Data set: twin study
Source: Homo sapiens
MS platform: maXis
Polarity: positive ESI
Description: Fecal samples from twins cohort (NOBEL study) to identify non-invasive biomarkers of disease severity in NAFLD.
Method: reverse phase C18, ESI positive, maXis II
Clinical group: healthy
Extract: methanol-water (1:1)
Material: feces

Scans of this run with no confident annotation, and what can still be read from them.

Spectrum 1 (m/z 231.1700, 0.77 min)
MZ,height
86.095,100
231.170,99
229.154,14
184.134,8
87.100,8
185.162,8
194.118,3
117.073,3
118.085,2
Ion C11H23N2O3+, likely [M+H]+ of C11H22N2O3; structure open. This scan alone may not settle the call. Estimated probability 0.88.
Fragment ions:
  86.095 C5H12N+
  185.162 C10H21N2O+ (CH2O2 lost)
  231.170 C11H23N2O3+ precursor

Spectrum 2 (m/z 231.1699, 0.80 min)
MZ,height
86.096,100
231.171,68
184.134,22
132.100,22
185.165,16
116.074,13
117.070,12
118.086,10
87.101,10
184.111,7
Ion C11H23N2O3+, likely [M+H]+ of C11H22N2O3; structure open. This scan alone may not settle the call. Estimated probability 0.93.
Chance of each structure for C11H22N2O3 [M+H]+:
  Valylleucine, CC(C)CC(NC(=O)C(N)C(C)C)C(=O)O: 0.07
  ValylIsoleucine, CCC(C)C(NC(=O)C(N)C(C)C)C(=O)O: 0.06
  Leucylvaline, CC(C)CC(N)C(=O)NC(C(=O)O)C(C)C: 0.05
  CCCCNCC(=O)NC(C(=O)O)C(C)C: 0.03
  2-(5-aminopentanoylamino)-4-methylpentanoic acid, CC(C)CC(NC(=O)CCCCN)C(=O)O: 0.03
  none of these: 0.76
Fragment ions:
  86.096 C5H12N+
  117.070 C9H9+
  118.086 C5H12NO2+
  132.100 C6H14NO2+ (C5H9NO lost)
  184.134 C10H18NO2+ (CH5NO lost)
  185.165 C10H21N2O+ (CH2O2 lost)
  231.171 C11H23N2O3+ precursor

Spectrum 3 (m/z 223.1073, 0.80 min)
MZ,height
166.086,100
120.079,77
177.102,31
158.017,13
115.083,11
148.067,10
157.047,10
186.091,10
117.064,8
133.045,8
[M+H]+ of C11H14N2O3; probably Glycyl-phenylalanine, NCC(=O)NC(Cc1ccccc1)C(=O)O or a near isomer. Estimated probability 0.88.
Chance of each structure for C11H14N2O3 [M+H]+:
  Glycyl-phenylalanine, NCC(=O)NC(Cc1ccccc1)C(=O)O: 0.88
  none of these: 0.12
Fragment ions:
  117.064 C4H9N2O2+
  120.079 C8H10N+
  166.086 C9H12NO2+ (C2H3NO lost)
  177.102 C10H13N2O+ (CH2O2 lost)

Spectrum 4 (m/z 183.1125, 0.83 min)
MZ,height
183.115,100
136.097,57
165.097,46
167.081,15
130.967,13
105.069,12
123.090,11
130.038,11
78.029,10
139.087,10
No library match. No formula scored well. Precursor loses C2H4O2 to 123.090. Small ions: 105.069 C8H9+.

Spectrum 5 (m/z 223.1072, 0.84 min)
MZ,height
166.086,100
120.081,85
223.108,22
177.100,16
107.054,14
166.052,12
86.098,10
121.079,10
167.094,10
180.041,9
Tentatively Glycyl-phenylalanine, NCC(=O)NC(Cc1ccccc1)C(=O)O or a related isomer (C11H14N2O3, [M+H]+). This scan alone may not settle the call. Estimated probability 0.54.
Chance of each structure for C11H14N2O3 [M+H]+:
  Glycyl-phenylalanine, NCC(=O)NC(Cc1ccccc1)C(=O)O: 0.54
  none of these: 0.46
Fragment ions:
  120.081 C8H10N+
  166.086 C9H12NO2+ (C2H3NO lost)
  177.100 C10H13N2O+ (CH2O2 lost)
  223.108 C11H15N2O3+ precursor

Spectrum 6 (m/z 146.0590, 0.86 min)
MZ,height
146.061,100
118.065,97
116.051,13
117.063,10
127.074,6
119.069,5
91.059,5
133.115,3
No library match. Ranked ion formulas (unconfirmed): C9H8NO+ 0.52. Precursor loses CO to 118.065. Small ions: 118.065 C8H8N+.

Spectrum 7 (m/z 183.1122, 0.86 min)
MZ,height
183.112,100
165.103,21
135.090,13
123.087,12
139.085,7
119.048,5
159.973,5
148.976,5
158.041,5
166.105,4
Ion C9H15N2O2+, likely [M+H]+ of C9H14N2O2; structure open.

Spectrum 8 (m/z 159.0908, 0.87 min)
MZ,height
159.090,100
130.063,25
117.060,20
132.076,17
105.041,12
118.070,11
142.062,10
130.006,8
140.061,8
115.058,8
Ion formula C10H11N2+; adduct and structure open. This scan alone may not settle the call.

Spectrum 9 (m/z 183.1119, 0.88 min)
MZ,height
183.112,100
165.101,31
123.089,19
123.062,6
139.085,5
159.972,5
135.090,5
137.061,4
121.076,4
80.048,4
Ion formula probably C9H15N2O2+. Estimated probability 0.63.
Fragment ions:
  80.048 C5H6N+
  121.076 C7H9N2+ (C2H6O2 lost)
  123.089 C7H11N2+ (C2H4O2 lost)
  135.090 C8H11N2+ (CH4O2 lost)
  139.085 C7H11N2O+ (C2H4O lost)
  165.101 C9H13N2O+ (H2O lost)
  183.112 C9H15N2O2+ precursor

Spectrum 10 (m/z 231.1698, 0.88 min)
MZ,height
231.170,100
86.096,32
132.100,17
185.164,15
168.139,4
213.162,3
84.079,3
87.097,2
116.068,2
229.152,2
Ion C11H23N2O3+, likely [M+H]+ of C11H22N2O3; structure open. Estimated probability 0.95.
Chance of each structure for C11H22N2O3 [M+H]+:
  Valylleucine, CC(C)CC(NC(=O)C(N)C(C)C)C(=O)O: 0.25
  ValylIsoleucine, CCC(C)C(NC(=O)C(N)C(C)C)C(=O)O: 0.11
  Leucylvaline, CC(C)CC(N)C(=O)NC(C(=O)O)C(C)C: 0.04
  none of these: 0.60
Fragment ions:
  84.079 C5H10N+
  86.096 C5H12N+
  132.100 C6H14NO2+ (C5H9NO lost)
  185.164 C10H21N2O+ (CH2O2 lost)
  231.170 C11H23N2O3+ precursor

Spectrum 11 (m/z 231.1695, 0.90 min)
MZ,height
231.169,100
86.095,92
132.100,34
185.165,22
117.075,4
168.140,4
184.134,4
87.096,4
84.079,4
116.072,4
Ion C11H23N2O3+, likely [M+H]+ of C11H22N2O3; structure open. Likely class: Carboxylic acids and derivatives. Estimated probability 0.97.
Chance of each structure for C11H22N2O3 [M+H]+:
  CCCCNCC(=O)NC(C(=O)O)C(C)C: 0.30
  Leucylvaline, CC(C)CC(N)C(=O)NC(C(=O)O)C(C)C: 0.12
  H-Ile-Val-OH, CCC(C)C(N)C(=O)NC(C(=O)O)C(C)C: 0.07
  Valylleucine, CC(C)CC(NC(=O)C(N)C(C)C)C(=O)O: 0.04
  none of these: 0.47
Fragment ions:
  86.095 C5H12N+
  132.100 C6H14NO2+ (C5H9NO lost)
  185.165 C10H21N2O+ (CH2O2 lost)
  231.169 C11H23N2O3+ precursor

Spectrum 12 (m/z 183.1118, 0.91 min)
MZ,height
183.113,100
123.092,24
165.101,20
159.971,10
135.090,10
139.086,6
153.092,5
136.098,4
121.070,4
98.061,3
Ion formula probably C9H15N2O2+. Estimated probability 0.61.
Fragment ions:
  123.092 C7H11N2+ (C2H4O2 lost)
  135.090 C8H11N2+ (CH4O2 lost)
  139.086 C7H11N2O+ (C2H4O lost)
  165.101 C9H13N2O+ (H2O lost)
  183.113 C9H15N2O2+ precursor

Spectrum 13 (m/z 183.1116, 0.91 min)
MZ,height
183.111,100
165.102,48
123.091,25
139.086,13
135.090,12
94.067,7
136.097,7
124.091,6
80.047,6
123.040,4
Ion C9H15N2O2+, likely [M+H]+ of C9H14N2O2; structure open. This scan alone may not settle the call. Estimated probability 0.75.
Fragment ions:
  123.091 C7H11N2+ (C2H4O2 lost)
  135.090 C8H11N2+ (CH4O2 lost)
  139.086 C7H11N2O+ (C2H4O lost)
  165.102 C9H13N2O+ (H2O lost)
  183.111 C9H15N2O2+ precursor

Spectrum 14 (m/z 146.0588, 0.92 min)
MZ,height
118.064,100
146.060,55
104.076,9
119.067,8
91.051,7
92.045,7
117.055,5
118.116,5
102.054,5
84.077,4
Ion formula C9H8NO+; adduct and structure open. This scan alone may not settle the call. Estimated probability 0.96.
Fragment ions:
  118.064 C8H8N+ (CO lost)
  146.060 C9H8NO+ precursor

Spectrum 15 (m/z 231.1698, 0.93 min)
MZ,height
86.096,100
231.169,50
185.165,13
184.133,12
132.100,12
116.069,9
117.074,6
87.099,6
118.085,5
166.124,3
Ion C11H23N2O3+, likely [M+H]+ of C11H22N2O3; structure open. Likely class: Carboxylic acids and derivatives. Estimated probability 0.97.
Chance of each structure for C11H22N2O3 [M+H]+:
  CCCCNCC(=O)NC(C(=O)O)C(C)C: 0.30
  Leucylvaline, CC(C)CC(N)C(=O)NC(C(=O)O)C(C)C: 0.12
  H-Ile-Val-OH, CCC(C)C(N)C(=O)NC(C(=O)O)C(C)C: 0.07
  Valylleucine, CC(C)CC(NC(=O)C(N)C(C)C)C(=O)O: 0.04
  none of these: 0.47
Fragment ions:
  86.096 C5H12N+
  116.069 C5H10NO2+
  118.085 C5H12NO2+
  132.100 C6H14NO2+ (C5H9NO lost)
  184.133 C10H18NO2+ (CH5NO lost)
  185.165 C10H21N2O+ (CH2O2 lost)
  231.169 C11H23N2O3+ precursor

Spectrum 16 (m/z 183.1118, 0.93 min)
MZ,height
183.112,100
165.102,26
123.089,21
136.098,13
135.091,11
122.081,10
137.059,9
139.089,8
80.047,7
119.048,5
Ion formula probably C9H15N2O2+.

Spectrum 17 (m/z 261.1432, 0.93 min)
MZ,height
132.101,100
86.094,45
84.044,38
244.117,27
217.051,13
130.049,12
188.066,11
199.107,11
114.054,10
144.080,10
Tentatively gamma-Glutamylleucine, CC(C)CC(NC(=O)CCC(N)C(=O)O)C(=O)O or a related isomer (C11H20N2O5, [M+H]+). Estimated probability 0.59.
Chance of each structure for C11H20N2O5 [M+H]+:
  gamma-Glutamylleucine, CC(C)CC(NC(=O)CCC(N)C(=O)O)C(=O)O: 0.47
  gamma-Glu-Ile, CCC(C)C(NC(=O)CCC(N)C(=O)O)C(=O)O: 0.20
  2-[[(4S)-4-amino-4-carboxybutanoyl]amino]hexanoic acid, CCCCC(NC(=O)CCC(N)C(=O)O)C(=O)O: 0.08
  none of these: 0.25
Fragment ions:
  84.044 C4H6NO+
  114.054 C5H8NO2+
  130.049 C5H8NO3+
  132.101 C6H14NO2+
  144.080 C10H10N+
  199.107 C9H15N2O3+ (C2H6O2 lost)
  244.117 C11H18NO5+ (NH3 lost)

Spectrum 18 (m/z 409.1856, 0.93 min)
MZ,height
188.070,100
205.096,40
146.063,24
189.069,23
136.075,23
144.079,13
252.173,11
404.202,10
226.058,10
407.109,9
Ion C22H25N4O4+, likely [M+H]+ of C22H24N4O4; structure open. Estimated probability 0.80.
Fragment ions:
  136.075 C8H10NO+
  144.079 C10H10N+
  188.070 C11H10NO2+
  189.069 C15H9+
  205.096 C11H13N2O2+
  226.058 C12H8N3O2+
  252.173 C18H22N+

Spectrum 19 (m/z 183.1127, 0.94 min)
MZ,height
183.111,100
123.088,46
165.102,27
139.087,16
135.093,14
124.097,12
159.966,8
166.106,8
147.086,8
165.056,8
Ion formula probably C9H15N2O2+.

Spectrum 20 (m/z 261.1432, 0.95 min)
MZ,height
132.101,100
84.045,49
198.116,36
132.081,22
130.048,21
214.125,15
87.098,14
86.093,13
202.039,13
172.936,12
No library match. No formula scored well. Precursor loses C5H7NO3 to 132.101. Small ions: 84.045 C4H6NO+.

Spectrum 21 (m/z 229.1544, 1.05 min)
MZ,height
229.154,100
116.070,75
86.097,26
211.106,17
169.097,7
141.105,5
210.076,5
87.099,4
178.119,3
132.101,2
Ion C11H21N2O3+, likely [M+H]+ of C11H20N2O3; structure open. This scan alone may not settle the call. Estimated probability 0.91.
Chance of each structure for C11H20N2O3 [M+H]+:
  H-Ile-Pro-OH, CCC(C)C(N)C(=O)N1CCCC1C(=O)O: 0.17
  Leucylproline, CC(C)CC(N)C(=O)N1CCCC1C(=O)O: 0.09
  none of these: 0.74
Fragment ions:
  86.097 C5H12N+
  116.070 C5H10NO2+
  169.097 C8H13N2O2+ (C3H8O lost)
  229.154 C11H21N2O3+ precursor

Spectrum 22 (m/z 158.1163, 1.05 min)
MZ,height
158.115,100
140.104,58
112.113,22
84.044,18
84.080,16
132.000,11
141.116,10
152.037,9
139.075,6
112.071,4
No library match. No formula scored well. Precursor loses H2O to 140.104. Small ions: 84.080 C5H10N+, 84.044 C4H6NO+.

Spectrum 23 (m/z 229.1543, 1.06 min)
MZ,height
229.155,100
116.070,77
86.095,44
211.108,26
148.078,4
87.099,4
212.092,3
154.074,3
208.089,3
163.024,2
Ion C11H21N2O3+, likely [M+H]+ of C11H20N2O3; structure open. This scan alone may not settle the call. Estimated probability 0.91.
Chance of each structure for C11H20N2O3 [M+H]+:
  H-Ile-Pro-OH, CCC(C)C(N)C(=O)N1CCCC1C(=O)O: 0.17
  Leucylproline, CC(C)CC(N)C(=O)N1CCCC1C(=O)O: 0.09
  none of these: 0.74
Fragment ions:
  86.095 C5H12N+
  116.070 C5H10NO2+
  229.155 C11H21N2O3+ precursor

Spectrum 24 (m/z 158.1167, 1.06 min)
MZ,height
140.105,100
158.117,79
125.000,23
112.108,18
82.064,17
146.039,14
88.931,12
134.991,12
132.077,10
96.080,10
Ion C8H16NO2+, likely [M+H]+ of C8H15NO2; structure open. Estimated probability 0.82.
Chance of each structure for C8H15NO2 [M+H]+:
  1-[(2S)-2-hydroxypropyl]piperidin-2-one, CC(O)CN1CCCCC1=O: 0.25
  none of these: 0.75
Fragment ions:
  82.064 C5H8N+ (C3H8O2 lost)
  96.080 C6H10N+ (C2H6O2 lost)
  140.105 C8H14NO+ (H2O lost)
  158.117 C8H16NO2+ precursor

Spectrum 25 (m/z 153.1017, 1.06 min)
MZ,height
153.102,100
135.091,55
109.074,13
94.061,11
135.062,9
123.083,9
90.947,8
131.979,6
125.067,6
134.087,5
Ion C8H13N2O+, likely [M+H]+ of C8H12N2O; structure open.

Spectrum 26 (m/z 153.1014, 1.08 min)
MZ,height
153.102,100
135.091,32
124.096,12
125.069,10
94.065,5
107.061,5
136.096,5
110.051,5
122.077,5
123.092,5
Ion C8H13N2O+, likely [M+H]+ of C8H12N2O; structure open. This scan alone may not settle the call. Estimated probability 0.90.
Chance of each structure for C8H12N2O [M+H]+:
  2-(3,6-dimethylpyrazin-2-yl)ethanol, Cc1cnc(C)c(CCO)n1: 0.30
  2-(5,6-dimethylpyrazin-2-yl)ethanol, Cc1ncc(CCO)nc1C: 0.06
  Cc1cnc(CCO)c(C)n1 (in silico): 0.05
  none of these: 0.59
Fragment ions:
  94.065 C6H8N+ (C2H5NO lost)
  123.092 C7H11N2+ (CH2O lost)
  125.069 C6H9N2O+ (C2H4 lost)
  135.091 C8H11N2+ (H2O lost)
  153.102 C8H13N2O+ precursor

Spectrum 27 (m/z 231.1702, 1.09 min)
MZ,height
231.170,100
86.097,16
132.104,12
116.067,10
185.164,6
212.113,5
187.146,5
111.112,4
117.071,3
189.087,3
Ion C11H23N2O3+, likely [M+H]+ of C11H22N2O3; structure open.

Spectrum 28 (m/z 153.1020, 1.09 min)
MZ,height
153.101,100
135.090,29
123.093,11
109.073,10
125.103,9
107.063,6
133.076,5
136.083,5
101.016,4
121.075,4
Ion C8H13N2O+, likely [M+H]+ of C8H12N2O; structure open.

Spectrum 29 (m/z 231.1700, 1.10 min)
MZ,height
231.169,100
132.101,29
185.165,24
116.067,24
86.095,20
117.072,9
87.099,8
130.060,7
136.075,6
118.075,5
Ion C11H23N2O3+, likely [M+H]+ of C11H22N2O3; structure open.

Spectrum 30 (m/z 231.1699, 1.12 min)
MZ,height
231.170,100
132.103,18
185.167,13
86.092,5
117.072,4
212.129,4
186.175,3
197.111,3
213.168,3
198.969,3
Ion formula probably C11H23N2O3+.

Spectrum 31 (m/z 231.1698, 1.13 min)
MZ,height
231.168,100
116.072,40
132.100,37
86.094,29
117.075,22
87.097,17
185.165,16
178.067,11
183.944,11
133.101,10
Ion C11H23N2O3+, likely [M+H]+ of C11H22N2O3; structure open.

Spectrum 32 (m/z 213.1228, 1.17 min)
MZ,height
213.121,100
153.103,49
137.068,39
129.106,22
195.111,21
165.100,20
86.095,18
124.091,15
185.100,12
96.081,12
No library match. No formula scored well. Precursor loses H2O to 195.111. Small ions: 96.081 C6H10N+, 86.095 C5H12N+.

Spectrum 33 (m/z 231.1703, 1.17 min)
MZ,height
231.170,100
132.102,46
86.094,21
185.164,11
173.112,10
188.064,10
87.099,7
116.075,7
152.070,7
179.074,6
Ion C11H23N2O3+, likely [M+H]+ of C11H22N2O3; structure open.

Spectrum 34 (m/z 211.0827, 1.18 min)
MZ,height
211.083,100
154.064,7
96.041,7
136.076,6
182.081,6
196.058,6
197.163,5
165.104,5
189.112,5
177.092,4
Ion formula C8H11N4O3+; adduct and structure open. This scan alone may not settle the call.
